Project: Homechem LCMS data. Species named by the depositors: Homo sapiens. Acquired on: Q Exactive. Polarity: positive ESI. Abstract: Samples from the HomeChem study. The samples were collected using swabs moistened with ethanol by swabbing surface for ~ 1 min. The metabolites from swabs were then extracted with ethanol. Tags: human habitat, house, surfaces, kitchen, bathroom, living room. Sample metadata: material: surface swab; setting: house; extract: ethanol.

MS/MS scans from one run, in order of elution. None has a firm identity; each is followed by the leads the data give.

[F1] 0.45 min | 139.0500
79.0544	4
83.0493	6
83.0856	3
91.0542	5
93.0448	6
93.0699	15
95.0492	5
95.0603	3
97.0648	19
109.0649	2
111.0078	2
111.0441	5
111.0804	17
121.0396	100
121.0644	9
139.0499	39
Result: Tentatively Urocanic acid, O=C(O)C=Cc1cnc[nH]1 (C6H6N2O2, [M+H]+).
Possible structures for C6H6N2O2 [M+H]+ (probability): 0.65 Urocanic acid, O=C(O)C=Cc1cnc[nH]1; 0.35 none of these
Peak assignments: 139.0499 C6H7N2O2+ precursor; 121.0396 C6H5N2O+ (loss of H2O); 93.0448 C5H5N2+ (loss of CH2O2); 83.0493 C5H7O+ (loss of CN2O)

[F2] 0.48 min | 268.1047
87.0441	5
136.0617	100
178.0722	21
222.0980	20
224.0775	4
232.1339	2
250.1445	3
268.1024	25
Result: Tentatively Adenosine, Nc1ncnc2c1ncn2C1OC(CO)C(O)C1O (C10H13N5O4, [M+H]+). Likely class: Imidazopyrimidines.
Possible structures for C10H13N5O4 [M+H]+ (probability): 0.68 Adenosine, Nc1ncnc2c1ncn2C1OC(CO)C(O)C1O; 0.32 none of these
Peak assignments: 268.1024 C10H14N5O4+ precursor; 222.0980 C9H12N5O2+ (loss of CH2O2); 178.0722 C7H8N5O+ (loss of C3H6O3); 136.0617 C5H6N5+; 87.0441 C4H7O2+

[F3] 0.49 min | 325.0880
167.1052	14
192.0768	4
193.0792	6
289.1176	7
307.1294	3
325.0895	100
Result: Tentative composition C10H10N10NaO2+. Another ion of the same compound would help confirm this.

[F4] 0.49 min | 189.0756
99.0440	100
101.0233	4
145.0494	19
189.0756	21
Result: Tentative composition C8H13O5+.
Possible structures (probability): 0.30 1,4,7-trioxacycloundecane-8,11-dione, O=C1CCC(=O)OCCOCCO1 as [M+H]+; 0.09 bis(2-hydroxyethyl) butanedioate, O=C(CCC(=O)OCCO)OCCO as [M+H-H2O]+; 0.61 none of these
Peak assignments: 189.0756 C8H13O5+ precursor; 145.0494 C6H9O4+ (loss of C2H4O); 99.0440 C5H7O2+ (loss of C3H6O3)

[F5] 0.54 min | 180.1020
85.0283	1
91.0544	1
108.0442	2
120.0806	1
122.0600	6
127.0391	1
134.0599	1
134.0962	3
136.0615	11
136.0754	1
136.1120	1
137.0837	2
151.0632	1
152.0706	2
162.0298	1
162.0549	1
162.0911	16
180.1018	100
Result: Likely formula C10H13NO2 ([M+H]+, ion C10H14NO2+).
Possible structures for C10H13NO2 [M+H]+ (probability): 0.06 Maltoxazine, O=C1CCC2=C1N1CCCC1OC2; 0.04 CC(O)=C1CC(=O)C2=C1CCCN2; 0.90 none of these
Peak assignments: 180.1018 C10H14NO2+ precursor; 162.0911 C10H12NO+ (loss of H2O); 152.0706 C8H10NO2+ (loss of C2H4); 137.0837 C8H11NO+•; 136.1120 C9H14N+ (loss of CO2); 136.0754 C8H10NO+ (loss of C2H4O); 134.0962 C9H12N+ (loss of CH2O2); 134.0599 C8H8NO+ (loss of C2H6O); 122.0600 C7H8NO+ (loss of C3H6O); 108.0442 C6H6NO+ (loss of C4H8O); 91.0544 C7H7+ (loss of C3H7NO2); 85.0283 C4H5O2+ (loss of C6H9N)

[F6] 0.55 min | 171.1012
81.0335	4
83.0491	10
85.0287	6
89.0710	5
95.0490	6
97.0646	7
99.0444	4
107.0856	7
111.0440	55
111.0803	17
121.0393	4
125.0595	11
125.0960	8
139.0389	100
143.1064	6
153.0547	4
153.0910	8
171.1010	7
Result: Likely formula C9H14O3 ([M+H]+, ion C9H15O3+).

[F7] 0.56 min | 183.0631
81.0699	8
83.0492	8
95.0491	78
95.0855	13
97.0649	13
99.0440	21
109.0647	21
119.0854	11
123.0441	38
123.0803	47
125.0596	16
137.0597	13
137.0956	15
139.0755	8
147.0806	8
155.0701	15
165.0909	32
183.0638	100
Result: Fragments with one fitting formula: 155.0701 C8H11O3+, 125.0596 C7H9O2+, 123.0803 C8H11O+, 109.0647 C7H9O+, 99.0440 C5H7O2+, 97.0649 C6H9O+, 83.0492 C5H7O+, 81.0699 C6H9+.

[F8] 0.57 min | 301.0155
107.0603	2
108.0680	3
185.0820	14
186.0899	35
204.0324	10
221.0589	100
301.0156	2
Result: Precursor loses SO3 to 221.0589. Candidate ion formulas, none certain: C10H10ClN4O3S+, score 0.44.
